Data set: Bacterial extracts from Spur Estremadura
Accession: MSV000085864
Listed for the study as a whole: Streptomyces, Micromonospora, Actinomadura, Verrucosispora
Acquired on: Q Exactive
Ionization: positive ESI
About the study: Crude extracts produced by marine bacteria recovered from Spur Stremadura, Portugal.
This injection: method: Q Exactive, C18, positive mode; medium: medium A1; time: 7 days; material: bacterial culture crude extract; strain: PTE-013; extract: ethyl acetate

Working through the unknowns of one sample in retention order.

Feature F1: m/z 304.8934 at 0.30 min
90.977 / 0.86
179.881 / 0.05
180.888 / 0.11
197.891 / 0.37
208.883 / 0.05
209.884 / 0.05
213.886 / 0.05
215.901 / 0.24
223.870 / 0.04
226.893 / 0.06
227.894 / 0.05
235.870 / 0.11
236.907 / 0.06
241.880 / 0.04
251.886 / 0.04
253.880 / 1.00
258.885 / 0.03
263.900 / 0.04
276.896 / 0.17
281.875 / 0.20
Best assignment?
Reads as inorganic or metal-containing ion.

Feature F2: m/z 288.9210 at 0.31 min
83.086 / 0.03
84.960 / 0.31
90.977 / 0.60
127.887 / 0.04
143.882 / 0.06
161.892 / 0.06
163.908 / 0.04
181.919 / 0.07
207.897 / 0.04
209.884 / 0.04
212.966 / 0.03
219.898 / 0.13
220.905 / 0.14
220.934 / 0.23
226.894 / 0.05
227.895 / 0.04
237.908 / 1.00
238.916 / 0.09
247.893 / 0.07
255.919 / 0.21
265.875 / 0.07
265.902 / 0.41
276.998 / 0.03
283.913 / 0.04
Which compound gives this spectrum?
Reads as inorganic or metal-containing ion.

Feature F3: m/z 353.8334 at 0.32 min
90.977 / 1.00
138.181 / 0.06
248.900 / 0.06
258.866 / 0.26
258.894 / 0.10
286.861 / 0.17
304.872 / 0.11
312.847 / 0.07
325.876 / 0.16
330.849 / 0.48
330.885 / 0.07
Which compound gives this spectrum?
Reads as inorganic or metal-containing ion.

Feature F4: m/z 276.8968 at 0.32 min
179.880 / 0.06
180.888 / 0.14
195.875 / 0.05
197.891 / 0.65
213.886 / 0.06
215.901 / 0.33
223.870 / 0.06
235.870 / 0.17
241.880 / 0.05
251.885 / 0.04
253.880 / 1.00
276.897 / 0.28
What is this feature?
Reads as inorganic or metal-containing ion.

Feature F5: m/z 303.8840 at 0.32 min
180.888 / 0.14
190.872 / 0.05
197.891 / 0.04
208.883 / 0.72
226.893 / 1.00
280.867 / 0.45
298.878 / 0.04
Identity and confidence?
Reads as inorganic or metal-containing ion.

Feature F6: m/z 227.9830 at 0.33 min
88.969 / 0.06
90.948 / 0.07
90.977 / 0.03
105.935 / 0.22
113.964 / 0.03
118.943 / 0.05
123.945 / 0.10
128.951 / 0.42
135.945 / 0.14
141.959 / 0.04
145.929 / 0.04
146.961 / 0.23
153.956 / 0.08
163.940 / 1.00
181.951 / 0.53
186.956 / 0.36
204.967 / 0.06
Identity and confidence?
Reads as inorganic or metal-containing ion.

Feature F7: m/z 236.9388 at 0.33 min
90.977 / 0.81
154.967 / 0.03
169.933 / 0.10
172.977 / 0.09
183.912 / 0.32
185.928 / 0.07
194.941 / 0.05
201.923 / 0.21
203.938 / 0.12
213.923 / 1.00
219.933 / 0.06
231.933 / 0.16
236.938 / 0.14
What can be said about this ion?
Reads as inorganic or metal-containing ion.

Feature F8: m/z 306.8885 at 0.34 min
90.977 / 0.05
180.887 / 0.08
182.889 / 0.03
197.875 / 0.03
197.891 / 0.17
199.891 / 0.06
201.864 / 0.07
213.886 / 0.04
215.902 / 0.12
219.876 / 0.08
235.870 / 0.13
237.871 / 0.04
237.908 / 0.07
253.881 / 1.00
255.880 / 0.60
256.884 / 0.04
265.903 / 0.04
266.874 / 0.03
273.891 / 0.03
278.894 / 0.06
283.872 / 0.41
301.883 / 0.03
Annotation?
Reads as inorganic or metal-containing ion.

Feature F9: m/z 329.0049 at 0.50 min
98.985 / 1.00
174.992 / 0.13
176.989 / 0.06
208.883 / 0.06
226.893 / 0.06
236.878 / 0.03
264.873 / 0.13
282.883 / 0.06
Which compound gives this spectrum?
Reads as inorganic or metal-containing ion.

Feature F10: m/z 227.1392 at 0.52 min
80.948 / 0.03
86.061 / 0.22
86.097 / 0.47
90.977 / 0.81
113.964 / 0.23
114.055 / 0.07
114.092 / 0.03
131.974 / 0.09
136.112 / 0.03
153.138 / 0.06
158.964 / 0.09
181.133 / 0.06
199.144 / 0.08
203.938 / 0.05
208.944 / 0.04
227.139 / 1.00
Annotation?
Ion C11H19N2O3+, likely [M+H]+ of C11H18N2O3; structure open.

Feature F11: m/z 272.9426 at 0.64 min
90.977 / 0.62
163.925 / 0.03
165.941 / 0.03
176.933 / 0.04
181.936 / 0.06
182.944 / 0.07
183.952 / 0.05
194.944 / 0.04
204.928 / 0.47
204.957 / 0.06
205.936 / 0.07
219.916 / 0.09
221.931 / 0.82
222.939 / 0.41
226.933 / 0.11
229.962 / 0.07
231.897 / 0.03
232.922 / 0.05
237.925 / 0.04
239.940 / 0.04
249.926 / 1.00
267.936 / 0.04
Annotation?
Reads as inorganic or metal-containing ion.

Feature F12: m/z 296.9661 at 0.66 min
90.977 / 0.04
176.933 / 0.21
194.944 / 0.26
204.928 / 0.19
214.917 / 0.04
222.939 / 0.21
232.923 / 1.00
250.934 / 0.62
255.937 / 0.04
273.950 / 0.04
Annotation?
Reads as inorganic or metal-containing ion.

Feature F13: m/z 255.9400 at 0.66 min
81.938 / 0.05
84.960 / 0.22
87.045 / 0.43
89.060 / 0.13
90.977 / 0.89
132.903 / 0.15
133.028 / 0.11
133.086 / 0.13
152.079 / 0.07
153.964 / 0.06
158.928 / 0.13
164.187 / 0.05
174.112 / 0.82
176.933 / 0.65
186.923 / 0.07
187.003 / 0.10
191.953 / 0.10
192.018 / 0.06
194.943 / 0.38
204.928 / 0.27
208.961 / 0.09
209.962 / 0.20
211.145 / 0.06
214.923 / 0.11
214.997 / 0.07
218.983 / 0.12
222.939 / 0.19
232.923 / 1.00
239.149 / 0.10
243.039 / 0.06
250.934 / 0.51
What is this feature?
Reads as inorganic or metal-containing ion.

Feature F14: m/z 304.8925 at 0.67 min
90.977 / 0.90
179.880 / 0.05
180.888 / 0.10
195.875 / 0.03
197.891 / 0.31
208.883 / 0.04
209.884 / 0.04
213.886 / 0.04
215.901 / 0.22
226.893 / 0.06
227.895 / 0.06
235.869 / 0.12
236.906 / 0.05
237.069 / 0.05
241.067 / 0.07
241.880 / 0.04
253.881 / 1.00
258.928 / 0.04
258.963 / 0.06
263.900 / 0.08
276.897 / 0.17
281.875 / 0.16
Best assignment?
Reads as inorganic or metal-containing ion.

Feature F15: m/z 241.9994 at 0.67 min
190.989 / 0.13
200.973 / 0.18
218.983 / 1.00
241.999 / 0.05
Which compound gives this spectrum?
Reads as inorganic or metal-containing ion.

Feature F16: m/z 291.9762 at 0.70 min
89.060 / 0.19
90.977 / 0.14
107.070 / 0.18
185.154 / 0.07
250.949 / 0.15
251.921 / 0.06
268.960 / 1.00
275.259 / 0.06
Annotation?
Reads as inorganic or metal-containing ion.
